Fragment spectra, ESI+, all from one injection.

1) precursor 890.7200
Big peaks (above 40% of base peak): m/z 890.7186
Mid-size peaks (10-40%): m/z 591.4971	545.4550
Small peaks (below 10%): m/z 603.5344	617.5140	873.7004	571.4712	577.5176	595.4696	873.7485	645.4883	569.4526	647.5019	311.2486	621.4828	593.4528	597.4857	887.9256	599.4962	241.1952	623.5073
-> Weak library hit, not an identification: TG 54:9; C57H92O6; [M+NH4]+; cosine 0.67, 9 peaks. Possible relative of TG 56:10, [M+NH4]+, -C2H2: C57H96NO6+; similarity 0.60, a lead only. RT = 576 s

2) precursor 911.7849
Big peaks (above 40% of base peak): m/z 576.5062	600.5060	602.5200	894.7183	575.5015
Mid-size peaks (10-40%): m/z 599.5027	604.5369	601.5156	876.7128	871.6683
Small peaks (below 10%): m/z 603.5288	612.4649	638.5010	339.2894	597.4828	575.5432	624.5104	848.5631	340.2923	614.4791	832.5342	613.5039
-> Tentative composition C58H104NO6+. What was isolated is the M+1 isotope of that ion. RT = 579 s

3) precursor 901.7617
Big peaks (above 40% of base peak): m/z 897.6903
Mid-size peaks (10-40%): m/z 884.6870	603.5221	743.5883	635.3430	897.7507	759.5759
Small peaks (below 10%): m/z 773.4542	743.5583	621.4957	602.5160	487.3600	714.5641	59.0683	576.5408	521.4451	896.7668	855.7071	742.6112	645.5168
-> Tentative composition C55H101N2O7+. This ion alone may not settle the call. RT = 584 s

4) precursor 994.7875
Big peaks (above 40% of base peak): m/z 994.7928 [C65H104NO6+ precursor]
Mid-size peaks (10-40%): m/z 800.6758	649.5095 [C42H67NO4+•]	625.5133	925.7220
Small peaks (below 10%): m/z 926.7346 [C61H98O6+•]	799.6835 [C51H91O6+]	800.7133 [C51H94NO5+]	977.7557	601.5251 [C42H67NO+•]	575.5105	671.5170	623.5090 [C44H65NO+•]	602.5201	991.6014	647.5126	623.4880	599.5183 [C43H67O+]	647.4974	217.0175	311.2319	697.5092
-> Tentative composition C65H104NO6+. This scan alone may not settle the call. RT = 604 s

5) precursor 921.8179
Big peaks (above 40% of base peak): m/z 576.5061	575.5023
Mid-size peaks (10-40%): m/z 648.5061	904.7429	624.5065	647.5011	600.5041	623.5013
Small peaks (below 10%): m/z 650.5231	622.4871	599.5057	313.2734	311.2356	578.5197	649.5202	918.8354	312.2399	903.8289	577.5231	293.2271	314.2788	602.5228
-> Tentative composition C59H110NaO5+. This ion alone may not settle the call. RT = 609 s

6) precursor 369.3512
Big peaks (above 40% of base peak): m/z 369.3513 [C27H45+ precursor]
Mid-size peaks (10-40%): m/z 161.1326 [C12H17+]	147.1159
Small peaks (below 10%): m/z 135.1169 [C10H15+]	149.1327 [C11H17+]	273.2577 [C20H33+ (C7H12 lost)]	133.1015 [C10H13+]	287.2733 [C21H35+ (C6H10 lost)]	243.2096	175.1474	259.2397	95.0883	119.0867 [C9H11+]	215.1786	109.1014 [C8H13+]	201.1626	121.1002	203.1801 [C15H23+]	189.1637 [C14H21+]	257.2252	233.2262 [C17H29+]	107.0879
-> [M+H-H2O]+ of C27H46O; a weak lead is Cholesterol, CC(C)CCCC(C)C1CCC2C3CC=C4CC(O)CCC4(C)C3CCC12C or something close to it. Likely class: Steroids and steroid derivatives. RT = 622 s.
Possible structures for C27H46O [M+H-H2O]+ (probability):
- Cholesterol, CC(C)CCCC(C)C1CCC2C3CC=C4CC(O)CCC4(C)C3CCC12C (0.44)
- none of these (0.56)

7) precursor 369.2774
Big peaks (above 40% of base peak): m/z 147.1165 [C11H15+]	161.1319 [C12H17+]	135.1161 [C10H15+]
Mid-size peaks (10-40%): m/z 175.1474	149.1321 [C11H17+]	243.2105 [C18H27+]	133.1013 [C10H13+]	215.1791 [C16H23+]	119.0860 [C9H11+]	259.2404	233.2254	109.1017 [C8H13+]	81.0717	257.2258 [C19H29+]	203.1785	95.0863 [C7H11+]	189.1630	287.2725 [C21H35+ (C4H2O2 lost)]	121.1018 [C9H13+]	273.2570 [C20H33+ (C5H4O2 lost)]	229.1933	123.1165 [C9H15+]
-> Tentative composition C25H37O2+. This spectrum alone may not be enough to confirm it. RT = 632 s

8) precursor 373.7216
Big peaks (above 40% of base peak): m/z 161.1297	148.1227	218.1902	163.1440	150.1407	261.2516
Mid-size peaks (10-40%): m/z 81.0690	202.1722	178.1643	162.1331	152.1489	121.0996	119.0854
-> Fragments with one fitting formula: 163.1440 C7H19N2O2+, 119.0854 C9H11+. RT = 640 s

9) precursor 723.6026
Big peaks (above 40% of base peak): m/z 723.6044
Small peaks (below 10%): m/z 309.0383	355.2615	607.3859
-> The ion is C49H80NaO2+. This ion alone may not settle the call. RT = 650 s

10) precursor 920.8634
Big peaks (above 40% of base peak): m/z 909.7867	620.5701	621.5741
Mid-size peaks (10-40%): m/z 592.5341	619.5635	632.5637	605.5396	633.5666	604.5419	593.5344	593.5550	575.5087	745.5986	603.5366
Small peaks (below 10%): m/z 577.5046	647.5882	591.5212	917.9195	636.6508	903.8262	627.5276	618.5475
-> The ion is C58H114NO6+. RT = 651 s

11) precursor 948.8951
Big peaks (above 40% of base peak): m/z 649.5986	651.6070
Mid-size peaks (10-40%): m/z 675.6332 [C44H83O4+]	369.3534 [C27H45+]	677.6467 [C44H85O4+]	551.4990	647.6100
Small peaks (below 10%): m/z 577.5245	649.5159	703.6777	549.4873 [C35H65O4+]	537.4701	930.7114	647.5854	897.8228	580.5531
-> The ion is C60H118NO6+. Likely class: Glycerolipids. This scan alone may not settle the call. RT = 687 s

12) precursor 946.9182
Big peaks (above 40% of base peak): m/z 647.6300	946.9103
Mid-size peaks (10-40%): m/z 673.6464	929.8820	649.6430	603.5316
Small peaks (below 10%): m/z 675.6608	575.5049	577.5238	603.5686	645.6110	645.5637
-> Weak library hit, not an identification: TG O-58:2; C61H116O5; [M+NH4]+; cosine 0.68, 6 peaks. RT = 705 s

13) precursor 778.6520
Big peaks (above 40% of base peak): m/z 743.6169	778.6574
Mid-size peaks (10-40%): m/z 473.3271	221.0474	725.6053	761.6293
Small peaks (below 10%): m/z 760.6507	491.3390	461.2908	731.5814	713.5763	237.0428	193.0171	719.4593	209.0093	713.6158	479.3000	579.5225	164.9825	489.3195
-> Mass differences fit NH3 to 761.6293, H2O + NH3 to 743.6169. RT = 717 s

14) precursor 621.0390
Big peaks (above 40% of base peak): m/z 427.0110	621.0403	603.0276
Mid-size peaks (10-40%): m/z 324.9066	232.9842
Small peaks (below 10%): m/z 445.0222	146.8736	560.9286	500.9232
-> Not annotated. RT = 770 s

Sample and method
Species: Homo sapiens
Study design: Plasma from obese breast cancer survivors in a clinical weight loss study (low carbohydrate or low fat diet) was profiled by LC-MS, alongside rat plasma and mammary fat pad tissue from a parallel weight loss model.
Method: QTOF positive mode
Material: plasma
Project: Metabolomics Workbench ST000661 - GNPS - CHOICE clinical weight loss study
